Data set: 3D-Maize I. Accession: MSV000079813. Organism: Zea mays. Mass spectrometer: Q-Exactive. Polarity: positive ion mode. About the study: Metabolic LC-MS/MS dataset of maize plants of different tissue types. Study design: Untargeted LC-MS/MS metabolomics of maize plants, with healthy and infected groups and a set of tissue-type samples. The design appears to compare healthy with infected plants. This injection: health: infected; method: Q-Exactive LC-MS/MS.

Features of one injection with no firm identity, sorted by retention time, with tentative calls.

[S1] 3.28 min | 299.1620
199.0729=100.0 (C6H16O5P+)
101.0965=49.6 (C6H13O+)
299.1617=29.9 (C12H28O6P+ precursor)
83.0861=28.7 (C6H11+)
98.9845=18.3 (H4O4P+)
143.0104=16.8 (C2H8O5P+)
200.0770=6.6
125.0015=4.9
81.0712=4.4
202.1103=3.9
[M+H]+ of C12H27O6P, probably Bis(2-butoxyethyl) hydrogen phosphate, CCCCOCCOP(=O)(O)OCCOCCCC.
Candidates for C12H27O6P [M+H]+, with the chance of each: Bis(2-butoxyethyl) hydrogen phosphate, CCCCOCCOP(=O)(O)OCCOCCCC, p=0.78; none of these, p=0.22

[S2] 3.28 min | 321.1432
321.1428=100.0 (C12H27NaO6P+ precursor)
146.9818=76.8 (C2H5NaO4P+)
221.0550=25.2 (C6H15NaO5P+)
203.0447=18.9 (C6H13NaO4P+)
216.9806=5.9
273.0445=5.7
299.0612=5.7
198.9696=5.7
123.1178=5.3 (C9H15+)
217.1098=4.7
Tentatively Bis(2-butoxyethyl) hydrogen phosphate, CCCCOCCOP(=O)(O)OCCOCCCC (C12H27O6P, [M+Na]+). A better scan would help confirm this.
Candidates for C12H27O6P [M+Na]+, with the chance of each: Bis(2-butoxyethyl) hydrogen phosphate, CCCCOCCOP(=O)(O)OCCOCCCC, p=0.69; none of these, p=0.31

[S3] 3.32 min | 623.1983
409.0916=100.0
313.0705=71.8 (C17H13O6+)
329.0653=64.6 (C17H13O7+)
427.1025=59.5 (C22H19O9+)
381.0967=46.5 (C21H17O7+)
445.1133=35.6 (C22H21O10+)
410.0954=26.7
353.1080=25.4 (C13H21O11+)
441.1179=24.0 (C23H21O9+)
343.0811=19.8 (C18H15O7+)
Likely formula C29H34O15 ([M+H]+, ion C29H35O15+).

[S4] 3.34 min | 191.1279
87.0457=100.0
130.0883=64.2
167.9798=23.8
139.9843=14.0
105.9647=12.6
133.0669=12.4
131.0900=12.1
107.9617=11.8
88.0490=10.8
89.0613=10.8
Likely formula C9H18O4 ([M+H]+, ion C9H19O4+). Some main peaks are unassigned, so the spectrum may be mixed.

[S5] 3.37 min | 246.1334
87.0446=100.0 (C4H7O2+)
172.0967=54.8 (C8H14NO3+)
101.0601=53.8 (C5H9O2+)
186.1152=35.0
124.0871=18.5
114.0928=11.5
85.0659=4.4
113.0608=3.9
130.0875=3.6
86.0611=3.5
Best ion formula, uncertain: C11H20NO5+. Another ion of the same compound would help confirm this.

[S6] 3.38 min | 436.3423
99.0809=100.0 (C6H11O+)
149.0233=66.8 (C8H5O3+)
173.1535=59.5 (C10H21O2+)
127.0405=8.6
129.1289=8.6
167.0358=8.6
85.0297=6.4
143.0956=6.2
247.3133=4.2
384.3419=4.0
Likely formula C26H42O4 ([M+NH4]+, ion C26H46NO4+).

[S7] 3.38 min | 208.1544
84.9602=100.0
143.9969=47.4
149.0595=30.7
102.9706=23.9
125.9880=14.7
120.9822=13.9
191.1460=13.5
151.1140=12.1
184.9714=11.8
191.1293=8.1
Best ion formula, uncertain: C9H22NO4+. This spectrum alone may not be enough to confirm it. Some main peaks are unassigned, so the spectrum may be mixed.

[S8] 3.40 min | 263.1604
158.0811=100.0 (C7H12NO3+)
87.0447=17.7 (C4H7O2+)
172.0970=16.0 (C8H14NO3+)
159.0846=10.2
86.0612=3.2
218.1053=3.2
201.8078=1.6
202.1109=1.4
113.0606=1.4
253.9854=1.4
Best ion formula, uncertain: C11H23N2O5+.
Candidates, with the chance of each: NCCOCCOCCNC(=O)CCCC(=O)O as [M+H]+, p=0.06; 2-(butanoylamino)-5-ethoxy-5-oxopentanoic acid, CCCC(=O)NC(CCC(=O)OCC)C(=O)O as [M+NH4]+, p=0.06; none of these, p=0.88

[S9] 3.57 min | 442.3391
117.0913=100.0 (C6H13O2+)
175.1356=47.8 (C12H17N+•)
133.0650=43.6 (C9H9O+)
425.3199=22.4
118.0960=9.4
233.1789=8.3
259.2819=6.5
123.1180=6.5
284.1447=6.3
324.3745=6.0
Best ion formula, uncertain: C21H48NO8+. A better scan would help confirm this.

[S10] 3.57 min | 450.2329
155.0701=100.0 (C8H11O3+)
433.2064=71.5 (C20H33O10+)
434.2157=16.0 (C20H34O10+•)
217.1086=12.4
173.0822=9.1
389.1891=5.8
156.0750=5.1
123.1193=5.1
82.9822=4.8
194.9742=3.8
[M+NH4]+ of C20H32O10, probably 1,4,7,14,17,20-hexaoxacyclohexacosane-8,13,21,26-tetrone, O=C1CCCCC(=O)OCCOCCOC(=O)CCCCC(=O)OCCOCCO1. Likely class: Carboxylic acids and derivatives.
Candidates for C20H32O10 [M+NH4]+, with the chance of each: 1,4,7,14,17,20-hexaoxacyclohexacosane-8,13,21,26-tetrone, O=C1CCCCC(=O)OCCOCCOC(=O)CCCCC(=O)OCCOCCO1, p=0.72; none of these, p=0.28

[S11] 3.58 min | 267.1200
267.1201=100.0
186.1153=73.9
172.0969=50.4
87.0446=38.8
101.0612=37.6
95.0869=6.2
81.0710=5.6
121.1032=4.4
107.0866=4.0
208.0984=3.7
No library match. Formula: undetermined. Fragments with one fitting formula: 172.0969 C8H14NO3+, 87.0446 C4H7O2+.

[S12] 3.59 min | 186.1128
101.0601=100.0 (C5H9O2+)
87.0446=53.1 (C4H7O2+)
186.1124=43.5 (C9H16NO3+ precursor)
88.0230=33.8
163.1149=26.9
79.0217=18.9
84.9602=18.3
93.0370=18.2
163.9401=15.7
181.9507=12.9
Best ion formula, uncertain: C9H16NO3+.

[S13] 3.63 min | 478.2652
127.0391=100.0 (C6H7O3+)
81.0705=97.3 (C6H9+)
163.0600=68.1 (C6H11O5+)
103.0393=66.7 (C4H7O3+)
145.0496=63.2 (C6H9O4+)
85.0289=52.6 (C4H5O2+)
137.1324=22.4 (C10H17+)
97.0290=13.5 (C5H5O2+)
307.1022=11.6 (C12H19O9+)
271.0823=10.9
Tentatively C=CC(C)(CCC=C(C)C)OC1OC(COC(=O)CC(C)(O)CC(=O)O)C(O)C(O)C1O or a related isomer (C22H36O10, [M+NH4]+). Likely class: Saccharolipids.
Candidates for C22H36O10 [M+NH4]+, with the chance of each: C=CC(C)(CCC=C(C)C)OC1OC(COC(=O)CC(C)(O)CC(=O)O)C(O)C(O)C1O, p=0.37; CC(C)=CCCC(C)=CCOC1OC(COC(=O)CC(C)(O)CC(=O)O)C(O)C(O)C1O (in silico), p=0.03; none of these, p=0.60

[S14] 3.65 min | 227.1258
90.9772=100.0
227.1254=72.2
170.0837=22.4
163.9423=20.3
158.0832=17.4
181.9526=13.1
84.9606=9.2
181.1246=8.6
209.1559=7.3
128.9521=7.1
Best ion formula, uncertain: C10H20NaO4+. This spectrum alone may not be enough to confirm it. Some main peaks are unassigned, so the spectrum may be mixed.

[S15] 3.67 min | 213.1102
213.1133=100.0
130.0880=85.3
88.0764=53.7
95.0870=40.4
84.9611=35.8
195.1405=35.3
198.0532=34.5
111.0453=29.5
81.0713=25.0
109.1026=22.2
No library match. Formula: undetermined. Fragments with one fitting formula: 88.0764 C4H10NO+.

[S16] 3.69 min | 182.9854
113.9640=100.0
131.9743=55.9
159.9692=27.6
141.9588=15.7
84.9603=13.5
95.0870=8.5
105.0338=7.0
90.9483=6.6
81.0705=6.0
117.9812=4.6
Reads as inorganic or metal-containing ion.

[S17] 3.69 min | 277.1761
172.0968=100.0 (C8H14NO3+)
87.0446=56.4 (C4H7O2+)
173.1028=11.6
158.0812=6.1 (C7H12NO3+)
149.0237=5.0 (C8H5O3+)
172.0760=3.2
88.0490=2.9
86.0614=2.2
232.1209=1.8
173.0850=1.5
Best ion formula, uncertain: C12H25N2O5+.

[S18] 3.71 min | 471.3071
471.3059=100.0 (C24H43N2O7+ precursor)
371.2173=48.1 (C18H31N2O6+)
202.1074=29.0 (C9H16NO4+)
123.1172=24.2 (C9H15+)
324.2160=16.8 (C18H30NO4+)
331.1860=13.7 (C15H27N2O6+)
372.2271=12.4 (C18H32N2O6+•)
162.0782=10.5 (C9H10N2O+•)
85.0658=5.7 (C5H9O+)
81.0709=4.0 (C6H9+)
Best ion formula, uncertain: C24H43N2O7+.

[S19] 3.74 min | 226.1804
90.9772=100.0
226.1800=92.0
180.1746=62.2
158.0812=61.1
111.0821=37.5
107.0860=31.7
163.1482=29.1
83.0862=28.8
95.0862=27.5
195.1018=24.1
The ion is C13H24NO2+. A better scan would help confirm this. Some main peaks are unassigned, so the spectrum may be mixed.

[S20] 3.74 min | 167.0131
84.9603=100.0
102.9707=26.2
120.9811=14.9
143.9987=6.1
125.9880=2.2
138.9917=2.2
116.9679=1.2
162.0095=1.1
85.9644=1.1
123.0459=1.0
Reads as inorganic or metal-containing ion.

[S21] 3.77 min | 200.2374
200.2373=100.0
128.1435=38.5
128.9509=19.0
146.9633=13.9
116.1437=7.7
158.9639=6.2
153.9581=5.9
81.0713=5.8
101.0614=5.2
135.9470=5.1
Best ion formula, uncertain: C13H30N+.

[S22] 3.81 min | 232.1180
87.0446=100.0 (C4H7O2+)
172.0969=54.3 (C8H14NO3+)
91.0547=7.6 (C7H7+)
173.1003=7.5
158.0834=6.8
86.0606=5.7 (C4H8NO+)
130.0880=4.8
88.0480=4.0
105.0714=3.6
171.0675=3.4
Tentatively 2-[acetyl(2-acetyloxyethyl)amino]ethyl acetate, CC(=O)OCCN(CCOC(C)=O)C(C)=O (C10H17NO5, [M+H]+).
Candidates for C10H17NO5 [M+H]+, with the chance of each: 2-[acetyl(2-acetyloxyethyl)amino]ethyl acetate, CC(=O)OCCN(CCOC(C)=O)C(C)=O, p=0.52; none of these, p=0.48

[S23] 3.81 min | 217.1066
158.0812=100.0 (C8H11N2Na+•)
87.0446=58.3
155.0703=29.0
217.1057=25.0 (C9H14N4NaO+ precursor)
86.0606=19.3 (C4H8NO+)
172.0969=14.2
173.0808=12.9 (C7H10N4Na+)
111.0457=11.1
101.0601=8.6
159.0859=7.4
Tentatively Azimexon, CC(C)(N1CC1C#N)N1CC1C(N)=O (C9H14N4O, [M+Na]+). This spectrum alone may not be enough to confirm it.
Candidates for C9H14N4O [M+Na]+, with the chance of each: Azimexon, CC(C)(N1CC1C#N)N1CC1C(N)=O, p=0.53; none of these, p=0.47

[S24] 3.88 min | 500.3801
117.0912=100.0 (C6H13O2+)
175.1356=38.2 (C12H17N+•)
233.1793=10.5
290.8733=6.2
460.5012=6.0
383.4009=5.9
197.9725=5.8
285.1873=5.6
247.9409=5.6
115.0769=5.5
The ion is C24H54NO9+. A better scan would help confirm this.

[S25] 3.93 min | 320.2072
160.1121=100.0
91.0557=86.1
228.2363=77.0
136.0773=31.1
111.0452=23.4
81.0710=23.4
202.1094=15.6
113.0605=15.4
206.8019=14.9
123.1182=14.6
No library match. Formula: undetermined. Fragments with one fitting formula: 113.0605 C6H9O2+.

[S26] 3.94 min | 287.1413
175.0155=100.0 (C6H8O4P+)
231.0780=30.8 (C10H16O4P+)
90.9771=21.9
220.9345=8.0
176.0191=6.8
232.0854=4.0
174.9948=3.0
193.0271=1.9
231.0568=1.6
Best ion formula, uncertain: C14H24O4P+.
Candidates for C14H23O4P [M+H]+, with the chance of each: dibutyl phenyl phosphate, CCCCOP(=O)(OCCCC)Oc1ccccc1, p=0.38; none of these, p=0.62

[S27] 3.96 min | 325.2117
220.1331=100.0 (C13H18NO2+)
192.1382=55.3 (C12H18NO+)
248.1281=37.6 (C14H18NO3+)
280.1543=34.2 (C15H22NO4+)
160.1144=21.8
221.1364=18.4
249.1317=9.1
193.1414=8.8
281.1627=7.2
148.1140=6.1
Likely formula C17H25NO4 ([M+NH4]+, ion C17H29N2O4+).
Candidates for C17H25NO4 [M+NH4]+, with the chance of each: COCC(=O)N(c1c(C)cccc1C)C(C)C(=O)OC(C)C, p=0.34; none of these, p=0.66

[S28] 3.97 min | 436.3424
149.0233=100.0 (C8H5O3+)
167.0360=23.7
321.1466=11.7
150.0279=11.4
123.1181=11.1
81.0710=8.7
143.0957=7.7
202.1104=7.4
432.8964=7.3
96.0985=6.4
The ion is C26H46NO4+. A better scan would help confirm this.
Candidates for C26H42O4 [M+NH4]+, with the chance of each: Dinonyl phthalate, CCCCCCCCCOC(=O)c1ccccc1C(=O)OCCCCCCCCC, p=0.11; 2-octadecoxycarbonylbenzoic acid, CCCCCCCCCCCCCCCCCCOC(=O)c1ccccc1C(=O)O, p=0.04; 2-(16-methylheptadecan-7-yloxycarbonyl)benzoic acid, CCCCCCC(CCCCCCCCC(C)C)OC(=O)c1ccccc1C(=O)O, p=0.04; Di(2,6-dimethyl-4-heptyl) phthalate, CC(C)CC(CC(C)C)OC(=O)c1ccccc1C(=O)OC(CC(C)C)CC(C)C, p=0.04; 2-(16-methylheptadecan-8-yloxycarbonyl)benzoic acid, CCCCCCCC(CCCCCCCC(C)C)OC(=O)c1ccccc1C(=O)O, p=0.04; none of these, p=0.73

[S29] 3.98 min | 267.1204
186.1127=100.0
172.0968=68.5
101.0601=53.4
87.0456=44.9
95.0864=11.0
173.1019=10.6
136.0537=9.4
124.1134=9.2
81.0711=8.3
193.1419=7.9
The ion is C12H20NaO5+. Another ion of the same compound would help confirm this. Some main peaks are unassigned, so the spectrum may be mixed.

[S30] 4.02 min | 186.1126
101.0601=100.0 (C5H9O2+)
87.0446=55.2 (C4H7O2+)
186.1153=39.9
88.0221=29.9
84.9603=15.1
163.9426=12.1
84.0459=9.9
181.9509=9.1
86.0607=8.6 (C4H8NO+)
123.9469=8.3
Best ion formula, uncertain: C9H16NO3+.
